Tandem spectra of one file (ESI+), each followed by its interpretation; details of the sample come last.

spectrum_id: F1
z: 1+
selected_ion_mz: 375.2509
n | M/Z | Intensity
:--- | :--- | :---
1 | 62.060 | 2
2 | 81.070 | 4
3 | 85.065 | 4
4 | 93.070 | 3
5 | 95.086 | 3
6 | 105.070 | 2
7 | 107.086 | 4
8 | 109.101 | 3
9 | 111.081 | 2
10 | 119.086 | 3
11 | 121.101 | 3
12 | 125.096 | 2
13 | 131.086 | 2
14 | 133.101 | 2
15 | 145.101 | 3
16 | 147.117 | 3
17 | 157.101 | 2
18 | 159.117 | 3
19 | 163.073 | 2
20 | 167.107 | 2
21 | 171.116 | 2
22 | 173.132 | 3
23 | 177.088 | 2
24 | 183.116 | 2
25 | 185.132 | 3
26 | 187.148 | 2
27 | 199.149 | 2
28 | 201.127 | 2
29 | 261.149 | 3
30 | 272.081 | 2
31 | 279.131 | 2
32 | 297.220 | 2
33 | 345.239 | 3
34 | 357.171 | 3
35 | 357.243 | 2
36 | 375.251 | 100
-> Tentative composition C21H36NaO4+. Retention time: 4.1 min.
Annotated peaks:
  375.251: C21H36NaO4+ (precursor)
  345.239: C20H34NaO3+ loss of CH2O
  201.127: C14H17O+
  199.149: C15H19+
  187.148: C14H19+
  185.132: C14H17+
  183.116: C14H15+
  177.088: C9H14NaO2+
  173.132: C13H17+
  171.116: C13H15+
  167.107: C10H15O2+
  163.073: C8H12NaO2+
  159.117: C12H15+
  157.101: C12H13+
  147.117: C11H15+
  145.101: C11H13+
  131.086: C10H11+
  125.096: C8H13O+
  119.086: C9H11+
  111.081: C7H11O+
  109.101: C8H13+
  107.086: C8H11+
  105.070: C8H9+
  95.086: C7H11+
  93.070: C7H9+
  85.065: C5H9O+
  81.070: C6H9+

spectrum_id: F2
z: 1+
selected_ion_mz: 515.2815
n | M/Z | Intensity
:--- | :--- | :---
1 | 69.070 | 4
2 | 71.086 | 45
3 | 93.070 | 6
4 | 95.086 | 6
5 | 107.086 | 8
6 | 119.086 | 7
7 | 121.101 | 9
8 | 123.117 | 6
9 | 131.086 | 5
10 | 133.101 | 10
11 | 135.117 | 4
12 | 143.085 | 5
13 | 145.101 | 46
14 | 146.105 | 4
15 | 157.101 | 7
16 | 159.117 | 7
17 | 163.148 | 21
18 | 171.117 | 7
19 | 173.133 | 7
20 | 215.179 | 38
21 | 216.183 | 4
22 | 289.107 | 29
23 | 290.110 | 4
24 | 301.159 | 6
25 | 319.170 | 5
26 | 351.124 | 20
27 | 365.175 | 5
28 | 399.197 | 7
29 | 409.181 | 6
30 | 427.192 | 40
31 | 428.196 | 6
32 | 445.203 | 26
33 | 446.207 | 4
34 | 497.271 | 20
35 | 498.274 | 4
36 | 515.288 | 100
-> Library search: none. Formula: undetermined. Losses from the precursor: H2O to 497.271. Small ions: 173.133 C13H17+, 171.117 C13H15+, 163.148 C12H19+, 159.117 C12H15+, 157.101 C12H13+, 145.101 C11H13+, 143.085 C11H11+, 135.117 C10H15+, 131.086 C10H11+, 119.086 C9H11+, 107.086 C8H11+, 95.086 C7H11+, 93.070 C7H9+, 71.086 C5H11+, 69.070 C5H9+. Retention time: 4.1 min.

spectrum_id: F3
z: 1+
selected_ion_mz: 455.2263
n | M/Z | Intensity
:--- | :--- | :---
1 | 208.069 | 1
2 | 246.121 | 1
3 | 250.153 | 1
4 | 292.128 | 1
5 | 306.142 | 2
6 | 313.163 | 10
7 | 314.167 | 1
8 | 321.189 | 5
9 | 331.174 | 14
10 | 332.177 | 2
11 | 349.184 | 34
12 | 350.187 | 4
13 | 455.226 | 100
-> Tentatively CC(C)CC1NC(=O)C(C)N(C)C(=O)CNC(=O)C(C(O)c2ccccc2)N(C)C1=O or a related isomer (C22H32N4O5, [M+Na]+). Retention time: 4.1 min.
Annotated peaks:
  455.226: C22H32N4NaO5+ (precursor)
  349.184: C15H26N4NaO4+
  331.174: C15H24N4NaO3+
  321.189: C14H26N4NaO3+
  313.163: C15H22N4NaO2+
  306.142: C13H21N3NaO4+
Possible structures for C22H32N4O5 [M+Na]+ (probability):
  CC(C)CC1NC(=O)C(C)N(C)C(=O)CNC(=O)C(C(O)c2ccccc2)N(C)C1=O: 52%
  something else: 48%

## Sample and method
Species: Alternaria
Instrument: Q Exactive
Preparation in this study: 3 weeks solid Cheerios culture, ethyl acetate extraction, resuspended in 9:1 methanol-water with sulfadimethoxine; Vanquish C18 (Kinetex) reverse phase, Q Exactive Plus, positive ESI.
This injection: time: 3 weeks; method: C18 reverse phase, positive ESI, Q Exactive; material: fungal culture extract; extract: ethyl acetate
Title: Chemical and Genetic Fungal Diversity
